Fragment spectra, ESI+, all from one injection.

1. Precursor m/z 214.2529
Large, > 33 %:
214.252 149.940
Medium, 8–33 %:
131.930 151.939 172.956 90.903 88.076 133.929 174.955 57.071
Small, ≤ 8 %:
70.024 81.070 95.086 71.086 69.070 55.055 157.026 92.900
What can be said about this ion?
Ion formula probably C14H32N+. RT = 5.6 min

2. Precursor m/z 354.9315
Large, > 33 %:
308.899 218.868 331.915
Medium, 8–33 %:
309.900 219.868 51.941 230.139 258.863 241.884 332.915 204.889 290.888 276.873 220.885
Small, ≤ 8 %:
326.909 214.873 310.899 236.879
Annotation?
Reads as inorganic or metal-containing ion. Estimated probability 0.80. RT = 5.6 min

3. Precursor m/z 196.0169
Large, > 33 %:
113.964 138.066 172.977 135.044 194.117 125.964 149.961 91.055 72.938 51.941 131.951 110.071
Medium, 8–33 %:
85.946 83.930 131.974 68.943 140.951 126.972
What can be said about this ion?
Reads as inorganic or metal-containing ion. A better scan would help confirm this. Estimated probability 0.78. RT = 5.6 min

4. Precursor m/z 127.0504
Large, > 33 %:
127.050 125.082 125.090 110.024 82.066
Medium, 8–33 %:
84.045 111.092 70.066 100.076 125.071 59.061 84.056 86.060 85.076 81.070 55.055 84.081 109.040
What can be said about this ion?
C5H7N2O2+; most likely C5H6N2O2 as [M+H]+. No structure assigned. Much of the strong signal is not assigned to this ion. RT = 5.6 min

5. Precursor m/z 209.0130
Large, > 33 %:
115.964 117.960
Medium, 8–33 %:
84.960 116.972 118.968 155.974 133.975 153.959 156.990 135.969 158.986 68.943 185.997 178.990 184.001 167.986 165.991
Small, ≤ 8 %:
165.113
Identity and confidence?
Reads as inorganic or metal-containing ion. Estimated probability 0.80. RT = 5.6 min

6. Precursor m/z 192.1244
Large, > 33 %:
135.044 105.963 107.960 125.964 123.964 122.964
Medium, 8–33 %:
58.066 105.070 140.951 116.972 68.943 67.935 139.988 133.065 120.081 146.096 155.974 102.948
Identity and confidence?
Ion formula probably C9H14N5+. A better scan would help confirm this. Much of the strong signal is not assigned to this ion. RT = 5.6 min

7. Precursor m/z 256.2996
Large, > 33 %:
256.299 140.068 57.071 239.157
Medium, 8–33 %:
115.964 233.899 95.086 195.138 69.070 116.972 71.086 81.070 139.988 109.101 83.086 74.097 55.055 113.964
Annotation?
C17H38N+; most likely C17H34 as [M+NH4]+. No structure assigned. RT = 5.6 min

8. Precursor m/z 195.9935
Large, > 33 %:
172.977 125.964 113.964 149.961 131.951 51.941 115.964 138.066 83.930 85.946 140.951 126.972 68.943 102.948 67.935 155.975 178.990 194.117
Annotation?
Reads as inorganic or metal-containing ion. Estimated probability 0.80. RT = 5.7 min

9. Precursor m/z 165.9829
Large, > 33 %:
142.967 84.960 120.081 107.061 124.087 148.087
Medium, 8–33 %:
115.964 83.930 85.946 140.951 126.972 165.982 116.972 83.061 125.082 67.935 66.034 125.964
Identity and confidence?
No formula scored well. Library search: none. RT = 5.7 min

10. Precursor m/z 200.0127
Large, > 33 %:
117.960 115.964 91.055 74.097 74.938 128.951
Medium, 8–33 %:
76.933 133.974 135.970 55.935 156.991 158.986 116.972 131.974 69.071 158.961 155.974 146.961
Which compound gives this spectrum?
Reads as inorganic or metal-containing ion. Estimated probability 0.80. RT = 5.7 min

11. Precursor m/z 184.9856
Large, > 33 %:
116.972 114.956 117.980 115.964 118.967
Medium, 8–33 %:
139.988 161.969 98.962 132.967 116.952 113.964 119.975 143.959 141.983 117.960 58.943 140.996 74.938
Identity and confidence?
Reads as inorganic or metal-containing ion. Estimated probability 0.80. RT = 5.7 min

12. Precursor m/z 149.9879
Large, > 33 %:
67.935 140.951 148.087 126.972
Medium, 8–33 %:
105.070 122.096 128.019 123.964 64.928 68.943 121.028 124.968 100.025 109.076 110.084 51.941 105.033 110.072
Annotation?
No formula scored well. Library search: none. RT = 5.7 min

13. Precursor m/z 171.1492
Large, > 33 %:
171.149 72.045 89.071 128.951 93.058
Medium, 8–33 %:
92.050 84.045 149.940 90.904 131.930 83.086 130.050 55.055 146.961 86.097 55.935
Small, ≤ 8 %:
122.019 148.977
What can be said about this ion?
C9H19N2O+; most likely C9H18N2O as [M+H]+. No structure assigned. Estimated probability 0.83. RT = 5.7 min.
Candidates for C9H18N2O [M+H]+, with the chance of each: 0.33 3-Cyclohexyl-1,1-dimethylurea, CN(C)C(=O)NC1CCCCC1; 0.67 not listed
Annotated peaks: m/z 55.055 C4H7+; m/z 72.045 C3H6NO+ loss of C6H13N; m/z 83.086 C6H11+ loss of C3H8N2O; m/z 84.045 C4H6NO+ loss of C5H13N; m/z 86.097 C5H12N+ loss of C4H7NO; m/z 89.071 C3H9N2O+ loss of C6H10; m/z 92.050 C6H6N+ loss of C3H13NO; m/z 93.058 C6H7N+•; m/z 171.149 C9H19N2O+ precursor

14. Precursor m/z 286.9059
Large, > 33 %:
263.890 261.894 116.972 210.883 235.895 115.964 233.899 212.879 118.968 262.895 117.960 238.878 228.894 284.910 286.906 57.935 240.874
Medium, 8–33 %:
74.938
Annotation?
Reads as inorganic or metal-containing ion. Estimated probability 0.80. RT = 5.7 min

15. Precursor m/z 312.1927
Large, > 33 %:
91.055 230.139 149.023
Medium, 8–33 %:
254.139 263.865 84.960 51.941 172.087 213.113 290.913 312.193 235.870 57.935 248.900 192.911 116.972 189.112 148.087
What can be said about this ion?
By mass alone: 148.087 C8H10N3+, 91.055 C7H7+. No formula scored well. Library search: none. RT = 5.7 min

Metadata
Acquired on: Q Exactive Plus
Run type: pooled QC
Method: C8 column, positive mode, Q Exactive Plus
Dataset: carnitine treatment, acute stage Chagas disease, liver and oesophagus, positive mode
